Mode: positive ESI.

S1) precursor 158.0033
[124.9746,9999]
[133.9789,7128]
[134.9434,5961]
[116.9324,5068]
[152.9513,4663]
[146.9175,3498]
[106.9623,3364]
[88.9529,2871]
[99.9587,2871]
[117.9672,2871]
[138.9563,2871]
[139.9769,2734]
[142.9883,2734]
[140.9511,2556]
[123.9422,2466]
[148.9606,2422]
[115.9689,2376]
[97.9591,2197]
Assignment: Reads as inorganic or metal-containing ion. Retention time: 138 s.

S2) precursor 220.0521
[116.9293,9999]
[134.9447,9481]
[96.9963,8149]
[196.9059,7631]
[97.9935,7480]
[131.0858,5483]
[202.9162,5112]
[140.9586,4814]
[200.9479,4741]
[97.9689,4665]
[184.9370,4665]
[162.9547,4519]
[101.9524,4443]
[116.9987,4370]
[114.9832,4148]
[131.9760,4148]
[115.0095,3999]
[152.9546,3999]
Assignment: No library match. No confident formula. Retention time: 162 s.

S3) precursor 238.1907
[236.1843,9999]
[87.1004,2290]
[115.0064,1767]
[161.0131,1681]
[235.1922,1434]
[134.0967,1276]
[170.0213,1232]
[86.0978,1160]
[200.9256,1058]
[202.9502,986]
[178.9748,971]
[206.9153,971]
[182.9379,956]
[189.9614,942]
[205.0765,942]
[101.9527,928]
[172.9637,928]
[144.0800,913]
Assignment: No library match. No confident formula. Retention time: 171 s.

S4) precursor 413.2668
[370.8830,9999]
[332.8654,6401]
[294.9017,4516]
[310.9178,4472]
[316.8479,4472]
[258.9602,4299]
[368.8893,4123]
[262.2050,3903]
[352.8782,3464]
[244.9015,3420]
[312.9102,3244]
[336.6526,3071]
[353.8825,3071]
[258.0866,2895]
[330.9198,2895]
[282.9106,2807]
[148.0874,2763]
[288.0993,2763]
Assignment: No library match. No confident formula. Retention time: 186 s.

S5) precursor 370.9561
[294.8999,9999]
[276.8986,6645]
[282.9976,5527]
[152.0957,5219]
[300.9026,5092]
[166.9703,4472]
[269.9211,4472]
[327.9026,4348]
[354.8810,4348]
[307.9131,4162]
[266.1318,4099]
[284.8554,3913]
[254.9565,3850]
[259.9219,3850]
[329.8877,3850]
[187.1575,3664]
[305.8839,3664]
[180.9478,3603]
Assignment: Reads as inorganic or metal-containing ion. Retention time: 186 s.

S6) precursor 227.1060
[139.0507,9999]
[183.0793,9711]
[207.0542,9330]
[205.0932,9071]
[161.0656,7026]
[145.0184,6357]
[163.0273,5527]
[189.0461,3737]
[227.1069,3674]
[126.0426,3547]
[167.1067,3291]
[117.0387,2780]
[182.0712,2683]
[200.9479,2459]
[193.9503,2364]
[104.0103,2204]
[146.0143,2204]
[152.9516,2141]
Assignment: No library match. No confident formula. Retention time: 187 s.

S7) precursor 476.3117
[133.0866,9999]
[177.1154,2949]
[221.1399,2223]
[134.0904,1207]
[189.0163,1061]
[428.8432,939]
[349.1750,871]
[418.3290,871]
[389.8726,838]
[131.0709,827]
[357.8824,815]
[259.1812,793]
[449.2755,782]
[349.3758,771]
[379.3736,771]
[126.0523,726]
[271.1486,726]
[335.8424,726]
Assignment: Tentative composition C20H46NO11+. Retention time: 191 s.
Peak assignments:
  m/z 131.0709 C6H11O3+
  m/z 133.0866 C6H13O3+
  m/z 177.1154 C11H15NO+•
  m/z 221.1399 C10H21O5+

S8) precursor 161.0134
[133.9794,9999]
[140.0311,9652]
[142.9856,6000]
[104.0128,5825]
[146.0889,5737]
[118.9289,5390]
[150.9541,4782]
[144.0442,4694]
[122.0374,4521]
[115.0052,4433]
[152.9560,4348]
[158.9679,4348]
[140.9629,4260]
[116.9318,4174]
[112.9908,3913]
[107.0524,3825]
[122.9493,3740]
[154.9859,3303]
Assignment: Reads as inorganic or metal-containing ion. Retention time: 194 s.

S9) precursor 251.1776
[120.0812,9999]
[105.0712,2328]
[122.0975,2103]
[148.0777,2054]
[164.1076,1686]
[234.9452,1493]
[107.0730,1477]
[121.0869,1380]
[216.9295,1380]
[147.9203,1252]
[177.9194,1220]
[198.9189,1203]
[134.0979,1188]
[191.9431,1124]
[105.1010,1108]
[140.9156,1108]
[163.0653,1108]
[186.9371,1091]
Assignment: Likely formula C14H22N2O2 ([M+H]+, ion C14H23N2O2+). Retention time: 195 s.
Peak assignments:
  m/z 105.0712 C8H9+
  m/z 107.0730 C7H9N+•
  m/z 120.0812 C8H10N+
  m/z 122.0975 C8H12N+
  m/z 134.0979 C9H12N+
  m/z 164.1076 C10H14NO+ (loss of C4H9NO)
Ranked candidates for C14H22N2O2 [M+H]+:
  Lidocaine-N-Oxide, CC[N+]([O-])(CC)CC(=O)Nc1c(C)cccc1C, p=0.43
  CC[N+]([O-])(CC)CC(=O)Nc1cccc(C)c1C (in silico), p=0.03
  not listed, p=0.54

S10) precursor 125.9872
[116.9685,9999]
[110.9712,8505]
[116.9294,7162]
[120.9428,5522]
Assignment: Reads as inorganic or metal-containing ion. Retention time: 202 s.

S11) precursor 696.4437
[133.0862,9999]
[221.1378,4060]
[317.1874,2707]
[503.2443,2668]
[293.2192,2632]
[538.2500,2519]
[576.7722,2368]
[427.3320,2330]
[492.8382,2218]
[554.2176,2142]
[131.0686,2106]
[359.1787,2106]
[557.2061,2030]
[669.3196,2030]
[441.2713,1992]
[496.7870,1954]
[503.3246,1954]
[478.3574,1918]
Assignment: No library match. No confident formula. Retention time: 212 s.

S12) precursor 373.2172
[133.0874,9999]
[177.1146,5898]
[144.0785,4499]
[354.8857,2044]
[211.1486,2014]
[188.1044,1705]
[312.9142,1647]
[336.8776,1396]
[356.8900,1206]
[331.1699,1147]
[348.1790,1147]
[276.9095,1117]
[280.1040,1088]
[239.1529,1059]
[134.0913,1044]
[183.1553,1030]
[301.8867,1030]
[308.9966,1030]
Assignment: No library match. No confident formula. Losses from the precursor: C3H6 to 331.1699. Retention time: 215 s.

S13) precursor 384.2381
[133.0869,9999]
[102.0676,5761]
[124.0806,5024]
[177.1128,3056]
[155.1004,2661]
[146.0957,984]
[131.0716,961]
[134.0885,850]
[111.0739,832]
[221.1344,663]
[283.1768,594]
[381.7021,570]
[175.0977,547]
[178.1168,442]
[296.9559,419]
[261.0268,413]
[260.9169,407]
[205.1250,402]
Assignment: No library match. No confident formula. Retention time: 217 s.

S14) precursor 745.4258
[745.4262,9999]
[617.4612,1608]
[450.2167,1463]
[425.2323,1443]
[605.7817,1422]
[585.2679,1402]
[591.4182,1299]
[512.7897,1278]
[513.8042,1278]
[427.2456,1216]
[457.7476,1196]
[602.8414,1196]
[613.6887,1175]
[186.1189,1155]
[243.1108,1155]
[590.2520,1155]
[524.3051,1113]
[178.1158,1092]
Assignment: Tentative composition C32H66NaO17+. Another ion of the same compound would help confirm this. Some main peaks are unassigned, so the spectrum may be mixed. Retention time: 217 s.

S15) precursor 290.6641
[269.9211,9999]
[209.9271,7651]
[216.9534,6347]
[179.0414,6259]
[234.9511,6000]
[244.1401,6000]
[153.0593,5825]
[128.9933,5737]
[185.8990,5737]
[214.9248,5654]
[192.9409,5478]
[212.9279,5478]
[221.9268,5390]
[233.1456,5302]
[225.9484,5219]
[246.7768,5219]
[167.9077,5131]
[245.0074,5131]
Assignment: Reads as inorganic or metal-containing ion. Retention time: 283 s.

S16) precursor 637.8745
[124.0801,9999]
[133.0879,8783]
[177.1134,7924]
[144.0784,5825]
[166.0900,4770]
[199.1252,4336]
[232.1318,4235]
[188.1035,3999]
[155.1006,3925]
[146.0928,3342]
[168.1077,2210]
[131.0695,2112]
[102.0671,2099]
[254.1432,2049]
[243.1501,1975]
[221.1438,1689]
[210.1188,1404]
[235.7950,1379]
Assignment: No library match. No confident formula. Retention time: 285 s.

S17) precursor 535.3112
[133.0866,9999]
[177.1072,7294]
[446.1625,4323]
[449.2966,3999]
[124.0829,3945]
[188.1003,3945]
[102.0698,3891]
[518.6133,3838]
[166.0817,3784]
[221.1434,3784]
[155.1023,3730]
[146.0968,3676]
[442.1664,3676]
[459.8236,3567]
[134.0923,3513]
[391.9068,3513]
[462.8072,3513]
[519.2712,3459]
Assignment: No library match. No confident formula. Retention time: 301 s.

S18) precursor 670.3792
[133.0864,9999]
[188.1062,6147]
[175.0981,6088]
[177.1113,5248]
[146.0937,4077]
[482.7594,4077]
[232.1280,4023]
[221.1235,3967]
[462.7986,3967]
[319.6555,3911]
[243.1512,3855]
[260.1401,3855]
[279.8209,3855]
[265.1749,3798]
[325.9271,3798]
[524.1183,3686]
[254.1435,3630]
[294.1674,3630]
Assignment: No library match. No confident formula. Retention time: 317 s.

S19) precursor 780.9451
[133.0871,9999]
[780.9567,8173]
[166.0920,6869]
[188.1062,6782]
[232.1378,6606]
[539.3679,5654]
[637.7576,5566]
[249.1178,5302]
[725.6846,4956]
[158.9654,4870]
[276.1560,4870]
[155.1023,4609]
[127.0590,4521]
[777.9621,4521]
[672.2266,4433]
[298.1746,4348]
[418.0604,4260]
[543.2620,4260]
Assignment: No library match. No confident formula. Retention time: 324 s.

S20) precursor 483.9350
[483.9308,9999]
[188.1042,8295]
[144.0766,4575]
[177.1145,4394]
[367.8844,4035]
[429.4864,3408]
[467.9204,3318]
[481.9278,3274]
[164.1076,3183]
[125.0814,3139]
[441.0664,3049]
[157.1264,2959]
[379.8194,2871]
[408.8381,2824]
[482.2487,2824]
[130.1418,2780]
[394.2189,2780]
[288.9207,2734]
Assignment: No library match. No confident formula. Retention time: 331 s.

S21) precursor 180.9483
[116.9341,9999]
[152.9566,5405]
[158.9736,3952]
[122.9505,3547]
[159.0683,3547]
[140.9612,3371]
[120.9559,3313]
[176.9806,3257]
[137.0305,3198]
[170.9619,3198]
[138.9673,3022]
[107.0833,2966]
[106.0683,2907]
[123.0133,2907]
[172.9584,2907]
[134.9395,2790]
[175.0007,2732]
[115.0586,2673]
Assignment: Reads as inorganic or metal-containing ion. Retention time: 352 s.

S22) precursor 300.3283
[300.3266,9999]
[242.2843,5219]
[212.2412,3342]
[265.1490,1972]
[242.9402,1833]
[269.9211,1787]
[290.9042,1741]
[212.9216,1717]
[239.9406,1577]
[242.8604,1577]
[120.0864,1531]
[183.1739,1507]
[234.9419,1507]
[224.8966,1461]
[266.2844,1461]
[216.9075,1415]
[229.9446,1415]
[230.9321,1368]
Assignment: Tentative composition C19H42NO+. Some main peaks are unassigned, so the spectrum may be mixed. Retention time: 361 s.

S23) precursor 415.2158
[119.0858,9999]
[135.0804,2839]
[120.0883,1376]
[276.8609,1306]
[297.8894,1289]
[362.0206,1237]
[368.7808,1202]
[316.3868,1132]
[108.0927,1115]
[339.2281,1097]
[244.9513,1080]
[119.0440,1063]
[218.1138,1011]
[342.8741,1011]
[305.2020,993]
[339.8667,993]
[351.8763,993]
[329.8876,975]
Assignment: Tentative composition C24H31O6+. Retention time: 364 s.

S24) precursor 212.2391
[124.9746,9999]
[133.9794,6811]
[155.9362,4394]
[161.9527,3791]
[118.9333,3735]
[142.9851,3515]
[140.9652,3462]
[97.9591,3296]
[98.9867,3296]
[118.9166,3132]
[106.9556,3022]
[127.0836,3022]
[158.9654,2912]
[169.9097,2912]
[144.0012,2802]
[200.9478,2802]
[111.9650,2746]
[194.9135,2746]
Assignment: Tentative composition C14H30N+. Some main peaks are unassigned, so the spectrum may be mixed. Retention time: 366 s.

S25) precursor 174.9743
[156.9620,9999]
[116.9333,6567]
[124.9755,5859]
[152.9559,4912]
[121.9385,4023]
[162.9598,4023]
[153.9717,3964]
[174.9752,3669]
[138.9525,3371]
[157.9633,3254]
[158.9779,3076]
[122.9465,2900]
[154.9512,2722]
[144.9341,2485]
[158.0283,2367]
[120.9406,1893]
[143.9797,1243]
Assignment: Reads as inorganic or metal-containing ion. Retention time: 373 s.

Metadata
Species: Homo sapiens
Acquired on: maXis
Preparation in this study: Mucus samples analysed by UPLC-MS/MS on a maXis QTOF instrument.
Material: sinus mucus
Data set: CF sinusitis samples
Tags: cystic fibrosis, sinusitis, sputum
